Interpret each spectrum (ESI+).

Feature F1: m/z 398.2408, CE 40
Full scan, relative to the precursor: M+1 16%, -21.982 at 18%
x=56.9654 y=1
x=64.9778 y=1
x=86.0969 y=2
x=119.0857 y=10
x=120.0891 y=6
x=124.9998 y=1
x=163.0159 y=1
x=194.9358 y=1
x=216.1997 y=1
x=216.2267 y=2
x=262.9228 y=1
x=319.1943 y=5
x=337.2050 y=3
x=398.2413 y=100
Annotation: Likely CC(C)(C)C(=O)Nc1cc(NC(=O)C(C)(C)C)cc(NC(=O)C(C)(C)C)c1 (C21H33N3O3, [M+Na]+). Class: Benzene and substituted derivatives. This ion alone may not settle the call. (p = 0.70). Retention time: 403 s.
Annotated peaks: 398.2413 C21H33N3NaO3+ (precursor); 119.0857 C9H11+; 86.0969 C5H12N+

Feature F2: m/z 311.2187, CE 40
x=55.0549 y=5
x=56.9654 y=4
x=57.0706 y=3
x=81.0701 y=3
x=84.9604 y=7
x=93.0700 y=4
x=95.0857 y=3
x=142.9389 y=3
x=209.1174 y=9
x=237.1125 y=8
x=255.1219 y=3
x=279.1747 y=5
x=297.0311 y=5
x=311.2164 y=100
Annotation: Low-mass fragments fit 95.0857 C7H11+, 93.0700 C7H9+, 81.0701 C6H9+, 57.0706 C4H9+, 55.0549 C4H7+. The spectrum may be mixed. Retention time: 405 s.

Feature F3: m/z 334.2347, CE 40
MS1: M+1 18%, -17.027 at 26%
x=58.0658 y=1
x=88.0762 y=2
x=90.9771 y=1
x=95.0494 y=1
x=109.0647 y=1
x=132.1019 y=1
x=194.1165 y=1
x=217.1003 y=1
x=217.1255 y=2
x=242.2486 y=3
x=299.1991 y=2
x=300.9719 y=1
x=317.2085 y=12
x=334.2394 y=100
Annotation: Precursor loses NH3 to 317.2085, H2O + NH3 to 299.1991. Low-mass fragments fit 95.0494 C6H7O+, 88.0762 C4H10NO+, 58.0658 C3H8N+. Tentative formulas, best first: C18H33NNaO3+ (score 0.27, explains 71%); C15H32N3O5+ (score 0.09, explains 53%). Retention time: 402 s.

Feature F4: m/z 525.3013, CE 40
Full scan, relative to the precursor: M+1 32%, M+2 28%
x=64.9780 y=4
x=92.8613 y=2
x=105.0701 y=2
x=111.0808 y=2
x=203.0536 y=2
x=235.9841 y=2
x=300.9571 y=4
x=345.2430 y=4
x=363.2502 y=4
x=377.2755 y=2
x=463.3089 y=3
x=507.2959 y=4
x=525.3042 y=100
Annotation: Composition C26H46NaO9+; not identified further. This scan alone may not settle the call. Retention time: 406 s.

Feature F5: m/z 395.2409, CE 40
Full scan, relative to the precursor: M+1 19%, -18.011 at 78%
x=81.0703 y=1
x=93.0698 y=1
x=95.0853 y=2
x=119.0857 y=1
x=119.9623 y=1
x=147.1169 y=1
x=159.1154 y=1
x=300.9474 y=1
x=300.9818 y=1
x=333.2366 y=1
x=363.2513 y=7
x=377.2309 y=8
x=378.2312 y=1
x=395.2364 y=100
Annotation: Precursor loses H2O to 377.2309. Low-mass fragments fit 147.1169 C11H15+, 119.0857 C9H11+, 95.0853 C7H11+, 93.0698 C7H9+, 81.0703 C6H9+. Retention time: 405 s.

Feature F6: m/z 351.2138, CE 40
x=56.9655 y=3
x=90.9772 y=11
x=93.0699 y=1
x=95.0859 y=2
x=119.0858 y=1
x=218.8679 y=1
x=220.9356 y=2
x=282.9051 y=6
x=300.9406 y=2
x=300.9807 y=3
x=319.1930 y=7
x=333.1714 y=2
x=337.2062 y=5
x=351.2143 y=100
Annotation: Tentative composition C18H32NaO5+. The spectrum may be mixed. Retention time: 407 s.

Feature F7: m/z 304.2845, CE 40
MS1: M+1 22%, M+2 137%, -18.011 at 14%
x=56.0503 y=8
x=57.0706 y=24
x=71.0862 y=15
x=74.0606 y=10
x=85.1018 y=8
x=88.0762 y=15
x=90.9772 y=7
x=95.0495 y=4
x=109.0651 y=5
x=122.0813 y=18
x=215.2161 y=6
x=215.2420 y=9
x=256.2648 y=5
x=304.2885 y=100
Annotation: Tentative formulas, best first: C17H38NO3+ (score 0.70, explains 82%). If C17H38NO3+: peaks explained: 256.2648 C16H34NO+, 122.0813 C4H12NO3+, 109.0651 C7H9O+, 95.0495 C6H7O+, 88.0762 C4H10NO+, 85.1018 C6H13+, 74.0606 C3H8NO+, 71.0862 C5H11+, 57.0706 C4H9+, 56.0503 C3H6N+. Retention time: 401 s.

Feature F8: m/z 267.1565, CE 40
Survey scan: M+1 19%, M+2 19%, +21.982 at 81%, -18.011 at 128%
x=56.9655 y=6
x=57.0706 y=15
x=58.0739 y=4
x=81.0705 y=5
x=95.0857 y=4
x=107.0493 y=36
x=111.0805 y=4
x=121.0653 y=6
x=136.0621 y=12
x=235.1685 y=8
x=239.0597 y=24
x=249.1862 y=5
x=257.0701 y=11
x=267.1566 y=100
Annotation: Low-mass fragments fit 136.0621 C5H6N5+, 95.0857 C7H11+, 81.0705 C6H9+, 57.0706 C4H9+. Retention time: 406 s.

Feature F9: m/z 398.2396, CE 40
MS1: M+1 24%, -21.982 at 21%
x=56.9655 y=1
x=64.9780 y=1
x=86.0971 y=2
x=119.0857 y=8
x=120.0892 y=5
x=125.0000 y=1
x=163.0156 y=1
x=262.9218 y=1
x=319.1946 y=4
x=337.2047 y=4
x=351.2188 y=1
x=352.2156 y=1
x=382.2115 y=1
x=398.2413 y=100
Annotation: Tentative composition C21H33N3NaO3+. This ion alone may not settle the call. (p = 0.57). Retention time: 405 s.
Annotated peaks: 398.2413 C21H33N3NaO3+ (precursor); 382.2115 C20H29N3NaO3+ (loss of CH4); 119.0857 C9H11+; 86.0971 C5H12N+

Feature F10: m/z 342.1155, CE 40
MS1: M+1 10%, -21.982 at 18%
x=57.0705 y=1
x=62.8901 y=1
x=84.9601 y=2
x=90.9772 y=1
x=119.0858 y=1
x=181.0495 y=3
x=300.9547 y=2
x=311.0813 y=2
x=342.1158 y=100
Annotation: Low-mass fragments fit 119.0858 C9H11+, 57.0705 C4H9+. Retention time: 405 s.

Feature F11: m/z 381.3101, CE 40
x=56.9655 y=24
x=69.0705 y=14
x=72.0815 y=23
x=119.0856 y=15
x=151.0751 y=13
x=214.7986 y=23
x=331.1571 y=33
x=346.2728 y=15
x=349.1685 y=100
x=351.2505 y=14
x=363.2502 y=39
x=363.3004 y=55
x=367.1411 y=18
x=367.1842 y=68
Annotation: Tentative composition C20H42N2NaO3+. This ion alone may not settle the call. The spectrum may be mixed. Retention time: 401 s.

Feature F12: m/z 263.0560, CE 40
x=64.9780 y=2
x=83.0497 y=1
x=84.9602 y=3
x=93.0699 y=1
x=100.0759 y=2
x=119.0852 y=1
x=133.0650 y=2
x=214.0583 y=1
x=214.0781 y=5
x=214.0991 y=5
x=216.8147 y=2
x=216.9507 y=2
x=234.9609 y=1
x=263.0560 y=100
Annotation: Low-mass fragments fit 119.0852 C9H11+, 93.0699 C7H9+, 83.0497 C5H7O+. Retention time: 402 s.

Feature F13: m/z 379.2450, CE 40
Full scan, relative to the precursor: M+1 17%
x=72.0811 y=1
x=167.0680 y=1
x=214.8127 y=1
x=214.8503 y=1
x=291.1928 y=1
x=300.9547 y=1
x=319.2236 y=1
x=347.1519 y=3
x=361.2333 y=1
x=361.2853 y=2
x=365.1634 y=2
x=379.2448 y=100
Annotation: Tentative composition C20H36NaO5+. This scan alone may not settle the call. Retention time: 403 s.

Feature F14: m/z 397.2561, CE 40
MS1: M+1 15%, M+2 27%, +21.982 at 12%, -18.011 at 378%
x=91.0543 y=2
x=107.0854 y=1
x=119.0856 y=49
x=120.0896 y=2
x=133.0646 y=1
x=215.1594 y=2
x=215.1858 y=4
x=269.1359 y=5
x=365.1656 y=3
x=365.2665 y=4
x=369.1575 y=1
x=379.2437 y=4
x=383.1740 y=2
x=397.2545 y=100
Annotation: Low-mass fragments fit 119.0856 C9H11+. Retention time: 401 s.

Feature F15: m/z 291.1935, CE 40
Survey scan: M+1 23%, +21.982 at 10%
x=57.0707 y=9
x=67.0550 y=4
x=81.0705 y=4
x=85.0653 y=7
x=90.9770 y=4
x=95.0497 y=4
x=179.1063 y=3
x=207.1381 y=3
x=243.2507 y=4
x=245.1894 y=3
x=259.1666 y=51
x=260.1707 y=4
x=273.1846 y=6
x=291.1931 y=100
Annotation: Precursor loses H2O to 273.1846. Low-mass fragments fit 95.0497 C6H7O+, 85.0653 C5H9O+, 81.0705 C6H9+, 67.0550 C5H7+, 57.0707 C4H9+. Retention time: 406 s.

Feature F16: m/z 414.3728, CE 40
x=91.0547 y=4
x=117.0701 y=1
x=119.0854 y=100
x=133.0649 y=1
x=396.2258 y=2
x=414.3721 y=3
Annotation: Tentative composition C28H48NO+. (p = 0.78) The spectrum may be mixed. Retention time: 406 s.
Annotated peaks: 414.3721 C28H48NO+ (precursor); 119.0854 C9H11+

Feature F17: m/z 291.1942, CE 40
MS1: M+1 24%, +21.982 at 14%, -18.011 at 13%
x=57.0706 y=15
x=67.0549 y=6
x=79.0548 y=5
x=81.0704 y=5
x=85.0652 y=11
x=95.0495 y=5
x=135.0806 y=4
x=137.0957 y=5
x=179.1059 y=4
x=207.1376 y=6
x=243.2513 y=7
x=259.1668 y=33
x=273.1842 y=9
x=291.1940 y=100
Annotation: Precursor loses H2O to 273.1842. Low-mass fragments fit 95.0495 C6H7O+, 85.0652 C5H9O+, 81.0704 C6H9+, 79.0548 C6H7+, 67.0549 C5H7+, 57.0706 C4H9+. Retention time: 405 s.

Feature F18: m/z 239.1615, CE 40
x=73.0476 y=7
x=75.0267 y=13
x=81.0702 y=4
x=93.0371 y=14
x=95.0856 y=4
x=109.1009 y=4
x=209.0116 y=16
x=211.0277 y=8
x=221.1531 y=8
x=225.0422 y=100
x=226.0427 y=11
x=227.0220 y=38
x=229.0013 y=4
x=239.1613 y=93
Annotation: Likely siloxane background ion. (p = 0.95) The spectrum may be mixed. Retention time: 401 s.

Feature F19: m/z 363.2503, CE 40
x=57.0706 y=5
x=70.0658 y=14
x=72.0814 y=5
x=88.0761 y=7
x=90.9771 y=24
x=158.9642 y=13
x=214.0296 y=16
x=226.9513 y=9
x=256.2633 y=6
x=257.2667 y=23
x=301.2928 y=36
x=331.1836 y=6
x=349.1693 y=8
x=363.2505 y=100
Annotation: Low-mass fragments fit 88.0761 C4H10NO+, 72.0814 C4H10N+, 70.0658 C4H8N+, 57.0706 C4H9+. The spectrum may be mixed. Retention time: 401 s.

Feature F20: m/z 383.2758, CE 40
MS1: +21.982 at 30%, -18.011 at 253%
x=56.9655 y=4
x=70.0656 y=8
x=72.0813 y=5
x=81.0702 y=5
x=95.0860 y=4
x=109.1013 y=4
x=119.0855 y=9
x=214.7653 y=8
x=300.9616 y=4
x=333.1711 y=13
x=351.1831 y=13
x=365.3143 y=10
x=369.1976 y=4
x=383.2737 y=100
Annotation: Low-mass fragments fit 119.0855 C9H11+, 109.1013 C8H13+, 95.0860 C7H11+, 81.0702 C6H9+, 72.0813 C4H10N+, 70.0656 C4H8N+. Retention time: 402 s.

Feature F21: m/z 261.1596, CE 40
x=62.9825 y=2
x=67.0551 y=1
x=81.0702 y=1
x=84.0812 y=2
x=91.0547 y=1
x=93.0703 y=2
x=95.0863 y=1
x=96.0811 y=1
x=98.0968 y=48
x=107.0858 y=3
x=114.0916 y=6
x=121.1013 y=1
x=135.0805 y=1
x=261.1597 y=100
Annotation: Ion C15H21N2O2+, likely [M+H]+ of C15H20N2O2; structure open. (p = 0.85) The spectrum may be mixed. Retention time: 401 s.
Ranked candidates for C15H20N2O2 [M+H]+: Baptifoline, O=c1cccc2n1CC1CC2CN2CCC(O)CC12 0.06; O=c1cccc2n1CC1CC2CN2CCCCC12O 0.06; none of these 0.88
Annotated peaks: 261.1597 C15H21N2O2+ (precursor); 114.0916 C6H12NO+; 107.0858 C8H11+; 98.0968 C6H12N+; 84.0812 C5H10N+

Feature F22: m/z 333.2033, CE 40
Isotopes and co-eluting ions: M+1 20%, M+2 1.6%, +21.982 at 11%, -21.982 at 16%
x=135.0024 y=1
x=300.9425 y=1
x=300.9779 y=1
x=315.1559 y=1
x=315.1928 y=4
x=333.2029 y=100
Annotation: Tentative composition C18H30NaO4+. (p = 0.53). Retention time: 407 s.
Annotated peaks: 333.2029 C18H30NaO4+ (precursor); 315.1928 C18H28NaO3+ (loss of H2O)

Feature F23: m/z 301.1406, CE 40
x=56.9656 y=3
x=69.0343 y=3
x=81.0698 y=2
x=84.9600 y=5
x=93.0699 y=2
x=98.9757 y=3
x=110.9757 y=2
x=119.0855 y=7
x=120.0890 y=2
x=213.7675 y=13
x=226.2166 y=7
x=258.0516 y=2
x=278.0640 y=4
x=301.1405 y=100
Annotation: Tentative composition C16H22NaO4+. This scan alone may not settle the call. The spectrum may be mixed. Retention time: 403 s.

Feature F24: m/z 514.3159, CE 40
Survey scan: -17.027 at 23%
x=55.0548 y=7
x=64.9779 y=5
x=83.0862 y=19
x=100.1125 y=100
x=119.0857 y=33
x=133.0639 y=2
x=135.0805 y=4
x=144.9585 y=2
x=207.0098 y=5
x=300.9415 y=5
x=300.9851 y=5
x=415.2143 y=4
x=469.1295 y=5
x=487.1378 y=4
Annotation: Tentative composition C30H44NO6+. (p = 0.81). Retention time: 402 s.
Annotated peaks: 415.2143 C24H31O6+ (loss of C6H13N); 119.0857 C9H11+; 100.1125 C6H14N+; 83.0862 C6H11+; 55.0548 C4H7+

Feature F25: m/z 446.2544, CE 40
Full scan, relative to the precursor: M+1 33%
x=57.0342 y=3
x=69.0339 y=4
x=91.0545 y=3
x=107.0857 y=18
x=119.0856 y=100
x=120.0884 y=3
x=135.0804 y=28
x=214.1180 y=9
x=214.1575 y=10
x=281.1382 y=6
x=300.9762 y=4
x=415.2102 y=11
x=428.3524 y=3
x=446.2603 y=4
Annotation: Ion C25H36NO6+, likely [M+NH4]+ of C25H32O6; structure open. (p = 0.88). Retention time: 406 s.
Ranked candidates for C25H32O6 [M+NH4]+: Cc1ccc(C2OC(C(O)CO)C3OC(c4ccc(C)c(C)c4)OC(C)C3O2)cc1C 0.13; Cc1ccc(C2OC3COC(c4ccc(C(C)C)cc4)OC3C(C(O)CO)O2)cc1C 0.09; Cc1ccc(C2OCC3OC(c4ccc(C(C)C)cc4)OC(C(O)CO)C3O2)cc1C 0.05; none of these 0.73
Annotated peaks: 281.1382 C15H21O5+; 135.0804 C9H11O+; 119.0856 C9H11+; 107.0857 C8H11+

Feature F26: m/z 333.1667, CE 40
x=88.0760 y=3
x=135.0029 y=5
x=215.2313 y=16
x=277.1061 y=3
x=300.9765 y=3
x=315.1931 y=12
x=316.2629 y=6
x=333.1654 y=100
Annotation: Tentative composition C17H26NaO5+. This ion alone may not settle the call. The spectrum may be mixed. Retention time: 404 s.

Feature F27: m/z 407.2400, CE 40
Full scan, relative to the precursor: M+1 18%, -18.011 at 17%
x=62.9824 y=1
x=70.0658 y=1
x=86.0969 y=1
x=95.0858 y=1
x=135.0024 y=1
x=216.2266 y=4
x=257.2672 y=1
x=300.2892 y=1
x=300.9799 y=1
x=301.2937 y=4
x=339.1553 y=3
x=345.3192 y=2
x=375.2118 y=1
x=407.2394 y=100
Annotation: Low-mass fragments fit 95.0858 C7H11+, 86.0969 C5H12N+, 70.0658 C4H8N+. Retention time: 400 s.

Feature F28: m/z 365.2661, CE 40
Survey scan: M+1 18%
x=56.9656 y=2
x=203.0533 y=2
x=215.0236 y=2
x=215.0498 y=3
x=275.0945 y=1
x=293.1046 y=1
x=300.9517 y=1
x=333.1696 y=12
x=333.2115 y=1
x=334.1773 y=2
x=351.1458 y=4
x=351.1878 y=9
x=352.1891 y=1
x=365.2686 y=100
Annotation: Unassigned. Retention time: 401 s.

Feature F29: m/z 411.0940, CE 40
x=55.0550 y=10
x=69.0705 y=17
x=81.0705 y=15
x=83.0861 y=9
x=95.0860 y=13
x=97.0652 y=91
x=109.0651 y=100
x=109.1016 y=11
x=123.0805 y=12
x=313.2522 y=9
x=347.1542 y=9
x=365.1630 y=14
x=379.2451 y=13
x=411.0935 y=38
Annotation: Low-mass fragments fit 109.1016 C8H13+, 109.0651 C7H9O+, 97.0652 C6H9O+, 95.0860 C7H11+, 83.0861 C6H11+, 81.0705 C6H9+, 69.0705 C5H9+, 55.0550 C4H7+. Tentative formulas, best first: C18H19O11+ (score 0.26, explains 82%). The spectrum may be mixed. Retention time: 401 s.

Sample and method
Organism or sample type: Triticum aestivum
Mass spectrometer: Thermo Q Exactive HF-X Orbitrap
Method: positive polarity, C18
Extract: 80% methanol
Strain: Zhengmai 7698
Material: grain
Sample metadata: sample source: wheat grains; chromatography: Reversed phase; Thermo Hypersil GOLD C18 (100 x 2.1mm, 1.9um)
Title: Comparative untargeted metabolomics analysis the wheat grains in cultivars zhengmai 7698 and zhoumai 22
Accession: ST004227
